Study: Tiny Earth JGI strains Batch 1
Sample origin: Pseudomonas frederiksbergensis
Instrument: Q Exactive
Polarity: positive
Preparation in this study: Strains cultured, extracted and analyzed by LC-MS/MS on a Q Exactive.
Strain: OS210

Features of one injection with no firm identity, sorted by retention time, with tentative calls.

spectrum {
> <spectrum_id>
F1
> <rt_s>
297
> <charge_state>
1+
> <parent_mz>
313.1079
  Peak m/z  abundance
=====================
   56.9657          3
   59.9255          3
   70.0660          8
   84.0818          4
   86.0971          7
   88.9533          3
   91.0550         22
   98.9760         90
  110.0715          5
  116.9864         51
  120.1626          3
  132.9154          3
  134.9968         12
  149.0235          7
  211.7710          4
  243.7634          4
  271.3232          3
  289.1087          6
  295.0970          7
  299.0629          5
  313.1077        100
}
By mass alone: 149.0235 C8H5O3+, 110.0715 C5H8N3+, 91.0550 C7H7+, 86.0971 C5H12N+. Often a marker: 91.0550 (benzyl or tropylium); isomers are possible.

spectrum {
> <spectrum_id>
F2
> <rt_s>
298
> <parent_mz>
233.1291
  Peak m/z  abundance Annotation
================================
   69.0026          7
   70.0660         89   C4H8N+
  108.0562         72
  120.0814         16  C8H10N+
  136.0511         13
  136.0763         45 C8H10NO+ loss of C5H7NO
  146.0606         11 C9H8NO+ loss of C4H9NO
  149.9614         10
  177.1144          8
  183.1038          8
  187.0872         31 C11H11N2O+ loss of C2H6O
  188.1079         38 C12H14NO+ loss of CH3NO
  205.1090        100
  215.0824         10
  215.0938         11
  233.1295         63 C13H17N2O2+ (precursor)
}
Ion formula probably C13H17N2O2+.

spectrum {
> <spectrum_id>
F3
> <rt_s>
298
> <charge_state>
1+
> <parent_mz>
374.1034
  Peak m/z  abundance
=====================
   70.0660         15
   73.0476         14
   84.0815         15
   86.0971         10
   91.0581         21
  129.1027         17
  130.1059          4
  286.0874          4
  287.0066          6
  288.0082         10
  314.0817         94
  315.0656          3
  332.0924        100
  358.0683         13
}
Precursor loses C2H2O to 332.0924, C2H4O2 to 314.0817. Formula candidates: C22H16NO5+ (48% of fragment height). Under C22H16NO5+: assigned ions: 332.0924 C20H14NO4+, 314.0817 C20H12NO3+.

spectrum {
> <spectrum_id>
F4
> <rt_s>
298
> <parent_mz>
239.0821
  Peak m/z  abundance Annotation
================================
   57.0710          1
   70.0661          3
   73.0477          5
   89.0605          7
   91.0582          3
   94.0295         18  C5H4NO+
   95.0863          1
  118.0658         10   C8H8N+
  123.1175          1
  132.9587          7
  133.9588          2
  146.0607          1 C9H8NO+ loss of C5H3NO
  147.0240          1
  150.9693          3
  157.8609          1
  167.0707          1
  168.0814          2 C12H10N+ loss of C2HNO2
  185.1942          1
  191.9724          2
  192.9740          1
  207.0551         10 C13H7N2O+ loss of CH4O
  209.0116          1
  211.0871          5 C13H11N2O+ loss of CO
  221.0848         12
  225.0669         11 C13H9N2O2+ loss of CH2
  233.1455          1
  233.9548          1
  239.0821        100 C14H11N2O2+ (precursor)
}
C14H11N2O2+; most likely C14H10N2O2 as [M+H]+. No structure assigned.
Ranked candidates for C14H10N2O2 [M+H]+: 3-benzylpyrrolo[1,2-a]pyrazine-1,4-dione, O=C1N=C(Cc2ccccc2)C(=O)n2cccc21 (0.12) | other (0.88)

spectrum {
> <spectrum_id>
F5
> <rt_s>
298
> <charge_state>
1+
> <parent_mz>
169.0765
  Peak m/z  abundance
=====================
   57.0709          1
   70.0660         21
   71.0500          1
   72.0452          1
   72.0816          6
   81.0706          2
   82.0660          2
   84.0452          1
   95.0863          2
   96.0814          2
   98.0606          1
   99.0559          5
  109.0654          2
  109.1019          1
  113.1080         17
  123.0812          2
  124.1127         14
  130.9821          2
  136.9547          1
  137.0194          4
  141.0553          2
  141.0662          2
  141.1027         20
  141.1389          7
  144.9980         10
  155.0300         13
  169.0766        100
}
Ion formula probably C11H9N2+. This spectrum alone may not be enough to confirm it.

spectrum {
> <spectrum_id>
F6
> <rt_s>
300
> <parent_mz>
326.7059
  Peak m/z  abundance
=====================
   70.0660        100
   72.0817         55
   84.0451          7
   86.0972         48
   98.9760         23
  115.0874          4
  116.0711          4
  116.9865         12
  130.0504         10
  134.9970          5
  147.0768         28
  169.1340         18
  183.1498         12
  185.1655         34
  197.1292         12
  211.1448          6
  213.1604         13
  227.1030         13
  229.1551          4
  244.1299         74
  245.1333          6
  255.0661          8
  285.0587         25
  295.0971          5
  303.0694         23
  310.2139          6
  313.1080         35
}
By mass alone: 86.0972 C5H12N+, 84.0451 C4H6NO+. Often a marker: 86.0972 (leucine or isoleucine immonium); isomers are possible.

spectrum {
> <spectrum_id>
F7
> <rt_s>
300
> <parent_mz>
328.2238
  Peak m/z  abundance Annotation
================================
   56.0504         25   C3H6N+
   61.0116         13
   70.0660        100   C4H8N+
   72.0816         33  C4H10N+
   74.0609          4
   84.0816         13  C5H10N+
   86.0972         83  C5H12N+
  104.0535         49
  116.0712         67 C5H10NO2+
  126.0555          4
  129.1027          8 C6H13N2O+
  130.0690         10
  130.0869          5 C6H12NO2+
  147.1132         11 C6H15N2O2+
  167.1547          4 C10H19N2+
  169.1341          6 C9H17N2O+
  175.0905         19
  183.1497          5 C10H19N2O+
  185.1654         45 C10H21N2O+
  197.1289          7 C10H17N2O2+
  203.0855         16
  211.1452          4 C11H19N2O2+
  213.1603         19 C11H21N2O2+
  215.1398          6 C10H19N2O3+
  226.1556          7 C11H20N3O2+
  229.1552         39 C11H21N2O3+ loss of C5H9NO
  244.1661         30 C11H22N3O3+ loss of C5H8O
  328.2237          7 C16H30N3O4+ (precursor)
}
C16H30N3O4+; most likely C16H29N3O4 as [M+H]+. No structure assigned.
Ranked candidates for C16H29N3O4 [M+H]+: Val-Leu-Pro, CC(C)CC(NC(=O)C(N)C(C)C)C(=O)N1CCCC1C(=O)O (0.10) | Val-Ile-Pro, CCC(C)C(NC(=O)C(N)C(C)C)C(=O)N1CCCC1C(=O)O (0.04) | other (0.86)

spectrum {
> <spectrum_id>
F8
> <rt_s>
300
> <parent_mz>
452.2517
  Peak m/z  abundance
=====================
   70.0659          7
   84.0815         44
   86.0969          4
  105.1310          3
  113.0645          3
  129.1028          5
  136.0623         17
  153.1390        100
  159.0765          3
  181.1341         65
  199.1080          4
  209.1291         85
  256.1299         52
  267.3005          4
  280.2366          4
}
By mass alone: 153.1390 C9H17N2+, 136.0623 C5H6N5+, 84.0815 C5H10N+. Often a marker: 136.0623 (protonated adenine), 84.0815 (lysine or pipecolate immonium); isomers are possible. Formula candidates: C21H34N5O6+ (79% of fragment height).

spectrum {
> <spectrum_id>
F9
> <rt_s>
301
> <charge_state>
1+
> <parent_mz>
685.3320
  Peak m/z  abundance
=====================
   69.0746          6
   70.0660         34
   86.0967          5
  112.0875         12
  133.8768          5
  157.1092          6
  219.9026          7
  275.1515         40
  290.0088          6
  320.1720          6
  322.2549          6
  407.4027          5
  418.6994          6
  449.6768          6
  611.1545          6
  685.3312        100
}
By mass alone: 157.1092 C6H13N4O+, 112.0875 C5H10N3+, 86.0967 C5H12N+.

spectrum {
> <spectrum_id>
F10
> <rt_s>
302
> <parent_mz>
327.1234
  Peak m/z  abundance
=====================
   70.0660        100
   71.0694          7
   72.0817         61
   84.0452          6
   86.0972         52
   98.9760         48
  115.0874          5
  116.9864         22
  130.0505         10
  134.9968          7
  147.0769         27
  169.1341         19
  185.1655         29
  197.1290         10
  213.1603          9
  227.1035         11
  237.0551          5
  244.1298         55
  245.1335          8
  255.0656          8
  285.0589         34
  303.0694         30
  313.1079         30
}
By mass alone: 169.1341 C9H17N2O+, 147.0769 C5H11N2O3+, 130.0505 C5H8NO3+, 86.0972 C5H12N+, 84.0452 C4H6NO+. Often a marker: 86.0972 (leucine or isoleucine immonium); isomers are possible.

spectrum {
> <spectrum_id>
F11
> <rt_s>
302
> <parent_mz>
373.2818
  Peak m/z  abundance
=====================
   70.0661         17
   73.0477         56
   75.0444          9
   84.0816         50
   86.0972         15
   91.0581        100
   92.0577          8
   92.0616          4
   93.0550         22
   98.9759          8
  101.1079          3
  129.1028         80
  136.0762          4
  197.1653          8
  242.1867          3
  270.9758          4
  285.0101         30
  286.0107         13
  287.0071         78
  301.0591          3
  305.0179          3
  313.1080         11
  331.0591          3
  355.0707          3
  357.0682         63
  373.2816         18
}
Composition C18H37N4O4+; not identified further. This scan alone may not settle the call. Much of the strong signal is not assigned to this ion.

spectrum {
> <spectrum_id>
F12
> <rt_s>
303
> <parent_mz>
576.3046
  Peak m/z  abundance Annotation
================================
   70.0660        100   C4H8N+
   71.0694          9
   84.0452          8  C4H6NO+
  101.0716         10 C4H9N2O+
  110.0720         43  C5H8N3+
  116.0714          7 C5H10NO2+
  120.0813         11  C8H10N+
  126.0557         10 C6H8NO2+
  155.0933         13 C6H11N4O+
  183.1500         12 C10H19N2O+
  211.1450         10 C11H19N2O2+
  217.1188         50 C9H17N2O4+
  217.1340          8 C13H17N2O+
  218.1374         10
  223.1558          9 C11H19N4O+
  235.1197         27 C11H15N4O2+
  245.1293          7 C14H17N2O2+
  246.1327          4
  249.0990         10 C11H13N4O3+
  251.1512         14 C12H19N4O2+
  266.1257         17 C11H16N5O3+
  314.1718         83 C14H24N3O5+
  315.1746          4
  332.1649          7
  363.1783         17 C15H27N2O8+
  419.7215         15
  429.2179         12 C27H29N2O3+
  468.2486          4
}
C28H42N5O8+; most likely C28H41N5O8 as [M+H]+. No structure assigned.

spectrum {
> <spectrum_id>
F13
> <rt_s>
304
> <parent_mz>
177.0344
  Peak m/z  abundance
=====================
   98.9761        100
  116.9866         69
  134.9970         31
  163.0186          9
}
Reads as calcium adduct ion (CaC7H9N2O+).

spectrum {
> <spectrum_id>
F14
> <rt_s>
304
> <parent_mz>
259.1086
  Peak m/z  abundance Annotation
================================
   70.0660         15   C4H8N+
   84.0451         28  C4H6NO+
   84.0816          3
   91.0548          6    C7H7+
  107.0498         35   C7H7O+
  120.0814        100  C8H10N+
  125.0716         44 C6H9N2O+
  152.0586         21 C7H8N2O2+•
  153.0663         41 C7H9N2O2+
  186.0919         11 C12H12NO+ loss of C2H3NO2
  203.1186          7 C12H15N2O+ loss of C2O2
  211.0863          3
  231.1133         43 C13H15N2O2+ loss of CO
  241.0981          4 C14H13N2O2+ loss of H2O
  259.1081         38 C14H15N2O3+ (precursor)
}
Tentatively O=C1NC(Cc2ccc(O)cc2)C(=O)N2CCC=C12 or a related isomer (C14H14N2O3, [M+H]+). Likely class: Carboxylic acids and derivatives.
Ranked candidates for C14H14N2O3 [M+H]+: O=C1NC(Cc2ccc(O)cc2)C(=O)N2CCC=C12 (0.36) | other (0.64)

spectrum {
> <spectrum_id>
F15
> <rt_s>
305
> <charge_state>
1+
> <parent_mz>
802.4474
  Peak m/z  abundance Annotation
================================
   70.0660         31   C4H8N+
   84.0815         44  C5H10N+
  101.1080          4 C5H13N2+
  147.0767         26 C5H11N2O3+
  181.1344          5 C10H17N2O+
  227.1031          5 C10H15N2O4+
  233.1294          6 C13H17N2O2+
  244.1297        100 C10H18N3O4+
  261.1234          5
  281.1981          6 C14H25N4O2+
  299.2086          5 C14H27N4O3+
  504.2469         23 C24H34N5O7+
  559.3253         11
  802.4456         38 C38H60N9O10+ (precursor)
}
Tentatively CC(NC(=O)C(N)CCCCN)C(=O)NC(C(=O)N1CCCC1C(=O)NC(Cc1ccc(O)cc1)C(=O)N1CCCC1C(=O)NC(CCC(N)=O)C(=O)O)C(C)C or a related isomer (C38H59N9O10, [M+H]+). Likely class: Carboxylic acids and derivatives.
Ranked candidates for C38H59N9O10 [M+H]+: CC(NC(=O)C(N)CCCCN)C(=O)NC(C(=O)N1CCCC1C(=O)NC(Cc1ccc(O)cc1)C(=O)N1CCCC1C(=O)NC(CCC(N)=O)C(=O)O)C(C)C (0.69) | other (0.31)

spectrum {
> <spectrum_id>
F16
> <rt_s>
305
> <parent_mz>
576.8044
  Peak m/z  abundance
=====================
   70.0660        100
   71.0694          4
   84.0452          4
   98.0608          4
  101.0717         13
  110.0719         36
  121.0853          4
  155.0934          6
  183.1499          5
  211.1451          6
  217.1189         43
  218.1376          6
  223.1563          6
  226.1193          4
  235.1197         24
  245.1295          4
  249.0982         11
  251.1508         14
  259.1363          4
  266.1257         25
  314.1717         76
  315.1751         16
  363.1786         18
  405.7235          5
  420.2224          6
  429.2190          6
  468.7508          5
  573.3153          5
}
By mass alone: 155.0934 C6H11N4O+, 110.0719 C5H8N3+, 101.0717 C4H9N2O+. Often a marker: 110.0719 (histidine immonium); isomers are possible.

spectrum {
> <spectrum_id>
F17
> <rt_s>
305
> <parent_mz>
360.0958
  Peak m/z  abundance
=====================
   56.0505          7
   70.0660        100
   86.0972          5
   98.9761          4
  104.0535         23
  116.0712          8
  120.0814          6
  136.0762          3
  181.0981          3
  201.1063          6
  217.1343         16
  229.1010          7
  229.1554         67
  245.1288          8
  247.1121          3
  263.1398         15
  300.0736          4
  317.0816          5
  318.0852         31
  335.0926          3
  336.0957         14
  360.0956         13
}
Precursor loses C2H2O to 318.0852. By mass alone: 120.0814 C8H10N+, 116.0712 C5H10NO2+.

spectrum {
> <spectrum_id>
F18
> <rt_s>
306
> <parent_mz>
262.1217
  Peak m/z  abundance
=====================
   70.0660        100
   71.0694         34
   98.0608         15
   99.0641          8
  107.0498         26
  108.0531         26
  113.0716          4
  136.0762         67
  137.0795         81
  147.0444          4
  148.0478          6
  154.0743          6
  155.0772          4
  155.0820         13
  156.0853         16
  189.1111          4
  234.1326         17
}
By mass alone: 155.0820 C7H11N2O2+, 136.0762 C8H10NO+, 107.0498 C7H7O+, 98.0608 C5H8NO+. Often a marker: 136.0762 (tyrosine immonium); isomers are possible.

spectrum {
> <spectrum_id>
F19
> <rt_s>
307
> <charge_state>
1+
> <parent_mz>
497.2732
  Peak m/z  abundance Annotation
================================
   70.0660         56   C4H8N+
   86.0973          8  C5H12N+
  127.0871         21 C6H11N2O+
  133.0612          6 C4H9N2O3+
  155.0820         29 C7H11N2O2+
  213.0877         10 C9H13N2O4+
  230.1142        100 C9H16N3O4+
  240.1718          4
  497.2732          7 C22H37N6O7+ (precursor)
}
Tentatively CCC(C)C(NC(=O)C1CCCN1C(=O)CN)C(=O)N1CCCC1C(=O)NC(CC(N)=O)C(=O)O or a related isomer (C22H36N6O7, [M+H]+). Likely class: Polypeptides.
Ranked candidates for C22H36N6O7 [M+H]+: CCC(C)C(NC(=O)C1CCCN1C(=O)CN)C(=O)N1CCCC1C(=O)NC(CC(N)=O)C(=O)O (0.20) | CC(C)CC(NC(=O)C1CCCN1C(=O)CN)C(=O)N1CCCC1C(=O)NC(CC(N)=O)C(=O)O (in silico) (0.06) | other (0.74)
